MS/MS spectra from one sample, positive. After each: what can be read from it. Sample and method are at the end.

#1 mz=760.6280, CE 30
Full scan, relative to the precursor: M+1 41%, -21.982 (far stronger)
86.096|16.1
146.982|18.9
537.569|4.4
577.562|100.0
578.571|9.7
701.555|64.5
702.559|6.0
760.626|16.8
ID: Neutral losses: C3H9N to 701.555. By mass alone: 86.096 C5H12N+. Observed at 10.6 min.

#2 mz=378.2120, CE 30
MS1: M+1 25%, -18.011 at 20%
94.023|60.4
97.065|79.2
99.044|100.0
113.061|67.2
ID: Ion C17H32NO8+, likely [M+NH4]+ of C17H28O8; structure open. A better scan would help confirm this. Observed at 10.6 min.
Peak assignments: 99.044 C5H7O2+ | 97.065 C6H9O+
Candidates for C17H28O8 [M+NH4]+, with the chance of each: C(OCC(COCC1CO1)(COCC1CO1)COCC1CO1)C1CO1 (34%) | CCC(=O)OCC(COC(=O)CC)(COC(=O)CC)COC(=O)CC (5%) | none of these (61%)

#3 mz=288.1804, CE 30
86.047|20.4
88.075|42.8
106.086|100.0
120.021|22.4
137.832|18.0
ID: Composition C14H26NO5+; not identified further. A better scan would help confirm this. The spectrum may be mixed. Observed at 10.6 min.
Peak assignments: 120.021 C7H4O2+• | 106.086 C4H12NO2+ | 88.075 C4H10NO+

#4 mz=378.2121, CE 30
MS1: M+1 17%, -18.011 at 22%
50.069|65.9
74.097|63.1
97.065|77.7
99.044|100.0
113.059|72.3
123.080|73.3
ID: Composition C17H32NO8+; not identified further. A better scan would help confirm this. Observed at 10.5 min.
Peak assignments: 123.080 C8H11O+ | 113.059 C6H9O2+ | 99.044 C5H7O2+ | 97.065 C6H9O+

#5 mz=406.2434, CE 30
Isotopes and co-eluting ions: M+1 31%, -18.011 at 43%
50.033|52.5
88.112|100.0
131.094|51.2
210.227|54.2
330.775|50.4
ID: Ion formula probably C19H36NO8+. A better scan would help confirm this. Some main peaks are unassigned, so the spectrum may be mixed. Observed at 10.5 min.

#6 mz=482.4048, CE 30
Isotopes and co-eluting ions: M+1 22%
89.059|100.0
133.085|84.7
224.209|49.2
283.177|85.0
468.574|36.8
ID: Ion C25H56NO7+, likely [M+NH4]+ of C25H52O7; structure open. Likely class: Organooxygen compounds. A better scan would help confirm this. Observed at 10.6 min.
Candidates for C25H52O7 [M+NH4]+, with the chance of each: CCCCCCCCCCCCCOCCOCCOCCOCCOCCOCCO (30%) | CCCCCCCCCCCC(C)OCCOCCOCCOCCOCCOCCO (in silico) (4%) | CC(C)CCCCCCCCCCOCCOCCOCCOCCOCCOCCO (3%) | none of these (63%)

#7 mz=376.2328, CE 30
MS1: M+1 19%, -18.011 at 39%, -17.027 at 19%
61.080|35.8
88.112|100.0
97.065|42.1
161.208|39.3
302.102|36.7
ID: Ion formula probably C18H34NO7+. A better scan would help confirm this. Observed at 10.5 min.
Peak assignments: 97.065 C6H9O+ | 88.112 C5H14N+

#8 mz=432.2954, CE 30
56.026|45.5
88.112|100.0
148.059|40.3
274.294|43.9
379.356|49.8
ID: Ion formula probably C22H42NO7+. A better scan would help confirm this. The spectrum may be mixed. Observed at 10.6 min.
Peak assignments: 88.112 C5H14N+

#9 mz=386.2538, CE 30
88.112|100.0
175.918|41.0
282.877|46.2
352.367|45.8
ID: Ion formula probably C20H36NO6+. A better scan would help confirm this. Some main peaks are unassigned, so the spectrum may be mixed. The spectrum may be mixed. Observed at 10.6 min.

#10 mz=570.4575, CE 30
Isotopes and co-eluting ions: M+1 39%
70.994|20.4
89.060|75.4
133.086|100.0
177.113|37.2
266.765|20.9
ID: Ion formula probably C29H64NO9+. Observed at 10.6 min.
Peak assignments: 177.113 C8H17O4+ | 133.086 C6H13O3+ | 89.060 C4H9O2+

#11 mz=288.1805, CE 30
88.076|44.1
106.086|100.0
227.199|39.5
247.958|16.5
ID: Composition C14H26NO5+; not identified further. A better scan would help confirm this. The spectrum may be mixed. Observed at 10.5 min.
Peak assignments: 106.086 C4H12NO2+ | 88.076 C4H10NO+

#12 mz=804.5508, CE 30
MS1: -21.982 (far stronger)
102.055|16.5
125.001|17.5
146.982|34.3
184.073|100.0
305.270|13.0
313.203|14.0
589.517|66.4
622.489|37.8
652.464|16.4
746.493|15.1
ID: Ion formula probably C46H79NO8P+. A better scan would help confirm this. Observed at 10.5 min.
Peak assignments: 589.517 C38H69O4+ | 313.203 C20H27NO2+• | 184.073 C5H15NO4P+ | 125.001 C2H6O4P+ | 102.055 C4H8NO2+

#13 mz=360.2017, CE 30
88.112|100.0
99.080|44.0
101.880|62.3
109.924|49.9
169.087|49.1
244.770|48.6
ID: Ion formula probably C17H30NO7+. Another ion of the same compound would help confirm this. The spectrum may be mixed. Observed at 10.5 min.

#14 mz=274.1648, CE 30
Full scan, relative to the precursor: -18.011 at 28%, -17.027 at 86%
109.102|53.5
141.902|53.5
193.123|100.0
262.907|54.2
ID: Ion formula probably C13H24NO5+. A better scan would help confirm this. Observed at 10.6 min.

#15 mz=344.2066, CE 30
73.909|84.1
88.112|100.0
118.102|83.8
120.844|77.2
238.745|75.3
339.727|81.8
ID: Ion formula probably C17H30NO6+. Another ion of the same compound would help confirm this. Some main peaks are unassigned, so the spectrum may be mixed. The spectrum may be mixed. Observed at 10.5 min.

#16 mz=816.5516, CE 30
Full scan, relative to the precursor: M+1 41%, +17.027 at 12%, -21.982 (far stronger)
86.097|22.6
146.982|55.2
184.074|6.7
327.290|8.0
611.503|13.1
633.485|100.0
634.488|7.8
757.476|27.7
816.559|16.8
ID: Ion C45H80NNaO8P+, likely [M+Na]+ of C45H80NO8P; structure open. Likely class: Glycerophospholipids. Observed at 10.6 min.
Peak assignments: 816.559 C45H80NNaO8P+ precursor | 757.476 C42H71NaO8P+ loss of C3H9N | 611.503 C40H67O4+ | 146.982 C2H5NaO4P+ | 86.097 C5H12N+

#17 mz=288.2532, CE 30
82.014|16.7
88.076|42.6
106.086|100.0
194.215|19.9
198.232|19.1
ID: Ion C16H34NO3+, likely [M+H]+ of C16H33NO3; structure open. The spectrum may be mixed. Observed at 10.6 min.
Peak assignments: 106.086 C4H12NO2+ | 88.076 C4H10NO+
Candidates for C16H33NO3 [M+H]+, with the chance of each: Lauryl diethanolamide, CCCCCCCCCCCC(=O)N(CCO)CCO (32%) | none of these (68%)

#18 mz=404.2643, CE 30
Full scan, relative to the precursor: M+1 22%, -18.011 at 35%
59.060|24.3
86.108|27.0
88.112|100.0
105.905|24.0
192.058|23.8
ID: By mass alone: 88.112 C5H14N+, 59.060 C2H7N2+. Observed at 10.5 min.

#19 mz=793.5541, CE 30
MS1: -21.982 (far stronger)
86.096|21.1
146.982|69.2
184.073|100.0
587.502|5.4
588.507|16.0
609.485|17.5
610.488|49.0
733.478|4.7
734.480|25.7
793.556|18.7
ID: Neutral losses: C3H9N to 734.480. By mass alone: 86.096 C5H12N+. Observed at 10.5 min.

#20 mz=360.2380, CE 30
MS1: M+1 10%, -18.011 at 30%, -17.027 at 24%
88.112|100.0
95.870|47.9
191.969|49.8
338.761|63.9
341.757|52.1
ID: Ion formula probably C18H34NO6+. A better scan would help confirm this. Some main peaks are unassigned, so the spectrum may be mixed. Observed at 10.5 min.

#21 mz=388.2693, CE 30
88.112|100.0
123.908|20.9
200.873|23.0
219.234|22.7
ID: Ion formula probably C20H38NO6+. Another ion of the same compound would help confirm this. The spectrum may be mixed. Observed at 10.5 min.
Peak assignments: 88.112 C5H14N+

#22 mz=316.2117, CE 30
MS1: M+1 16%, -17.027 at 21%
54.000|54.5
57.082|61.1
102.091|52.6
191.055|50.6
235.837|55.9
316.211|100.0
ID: Ion formula probably C16H30NO5+. A better scan would help confirm this. Some main peaks are unassigned, so the spectrum may be mixed. Observed at 10.6 min.

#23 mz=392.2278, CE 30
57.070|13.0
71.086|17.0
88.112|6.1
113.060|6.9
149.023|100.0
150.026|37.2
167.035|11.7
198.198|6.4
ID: Ion formula probably C18H34NO8+. This spectrum alone may not be enough to confirm it. The spectrum may be mixed. Observed at 10.5 min.
Peak assignments: 167.035 C8H7O4+ | 149.023 C8H5O3+ | 113.060 C6H9O2+ | 71.086 C5H11+ | 57.070 C4H9+

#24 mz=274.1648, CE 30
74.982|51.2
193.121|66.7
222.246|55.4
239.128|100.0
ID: Ion formula probably C13H24NO5+. The spectrum may be mixed. Observed at 10.5 min.

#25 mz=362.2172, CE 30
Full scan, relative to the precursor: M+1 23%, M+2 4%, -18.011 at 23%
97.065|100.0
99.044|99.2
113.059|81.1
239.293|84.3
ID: Ion formula probably C17H32NO7+. Observed at 10.5 min.
Peak assignments: 113.059 C6H9O2+ | 99.044 C5H7O2+ | 97.065 C6H9O+
Candidates for C17H28O7 [M+NH4]+, with the chance of each: [6-oxo-6-(2-prop-2-enoyloxyethoxy)hexyl] 6-hydroxyhexanoate, C=CC(=O)OCCOC(=O)CCCCCOC(=O)CCCCCO (26%) | none of these (74%)

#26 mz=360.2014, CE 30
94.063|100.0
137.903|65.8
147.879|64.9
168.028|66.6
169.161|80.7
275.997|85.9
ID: Ion formula probably C17H30NO7+. Another ion of the same compound would help confirm this. Some main peaks are unassigned, so the spectrum may be mixed. The spectrum may be mixed. Observed at 10.6 min.

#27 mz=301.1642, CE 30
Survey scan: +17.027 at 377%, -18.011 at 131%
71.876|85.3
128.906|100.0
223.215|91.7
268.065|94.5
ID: Ion formula probably C15H25O6+. Another ion of the same compound would help confirm this. Some main peaks are unassigned, so the spectrum may be mixed. Observed at 10.6 min.

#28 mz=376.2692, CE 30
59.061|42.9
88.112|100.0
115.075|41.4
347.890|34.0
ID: Composition C19H38NO6+; not identified further. A better scan would help confirm this. The spectrum may be mixed. Observed at 10.5 min.
Peak assignments: 115.075 C6H11O2+ | 88.112 C5H14N+

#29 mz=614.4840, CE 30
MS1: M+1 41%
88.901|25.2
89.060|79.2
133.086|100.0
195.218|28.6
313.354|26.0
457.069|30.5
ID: Ion formula probably C31H68NO10+. Observed at 10.5 min.
Peak assignments: 133.086 C6H13O3+ | 89.060 C4H9O2+
Candidates for C31H64O10 [M+NH4]+, with the chance of each: CCCCCCCCCCCCCOCCOCCOCCOCCOCCOCCOCCOCCOCCO (16%) | none of these (84%)

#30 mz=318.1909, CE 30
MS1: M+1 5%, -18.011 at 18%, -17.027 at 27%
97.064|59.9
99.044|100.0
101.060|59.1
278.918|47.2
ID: Ion formula probably C15H28NO6+. Observed at 10.6 min.
Peak assignments: 101.060 C5H9O2+ | 99.044 C5H7O2+ | 97.064 C6H9O+

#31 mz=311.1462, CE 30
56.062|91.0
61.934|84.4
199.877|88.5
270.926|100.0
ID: Ion formula probably C14H24NaO6+. Another ion of the same compound would help confirm this. Some main peaks are unassigned, so the spectrum may be mixed. The spectrum may be mixed. Observed at 10.5 min.

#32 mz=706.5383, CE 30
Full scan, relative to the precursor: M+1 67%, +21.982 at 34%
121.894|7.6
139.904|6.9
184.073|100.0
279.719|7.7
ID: Probably PC 30:0, C38H76NO8P, as [M+H]+. Observed at 10.6 min.
Peak assignments: 184.073 C5H15NO4P+

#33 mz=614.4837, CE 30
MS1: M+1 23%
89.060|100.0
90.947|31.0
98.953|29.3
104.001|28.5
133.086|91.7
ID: Ion C31H68NO10+, likely [M+NH4]+ of C31H64O10; structure open. Observed at 10.6 min.
Peak assignments: 133.086 C6H13O3+ | 89.060 C4H9O2+
Candidates for C31H64O10 [M+NH4]+, with the chance of each: CCCCCCCCCCCCCOCCOCCOCCOCCOCCOCCOCCOCCOCCO (18%) | none of these (82%)

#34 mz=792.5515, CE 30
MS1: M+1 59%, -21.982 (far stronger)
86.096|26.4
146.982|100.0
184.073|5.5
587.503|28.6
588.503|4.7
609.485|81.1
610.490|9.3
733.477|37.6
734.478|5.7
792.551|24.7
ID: Ion formula probably C43H80NNaO8P+. Observed at 10.5 min.
Peak assignments: 792.551 C43H80NNaO8P+ precursor | 733.477 C40H71NaO8P+ loss of C3H9N | 587.503 C38H67O4+ | 146.982 C2H5NaO4P+ | 86.096 C5H12N+

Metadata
Species: Caenorhabditis elegans
MS platform: Thermo Orbitrap ID-X Tribrid
Method: positive mode lipidomics, C18
Time: day 1 adult
Genotype: osm-8(dr170) mutant
Material: whole worms (day 1 adults)
Medium: NGM plates with OP50, 51 mM NaCl
Sample metadata: sample source: C.Elegans tissue
Project: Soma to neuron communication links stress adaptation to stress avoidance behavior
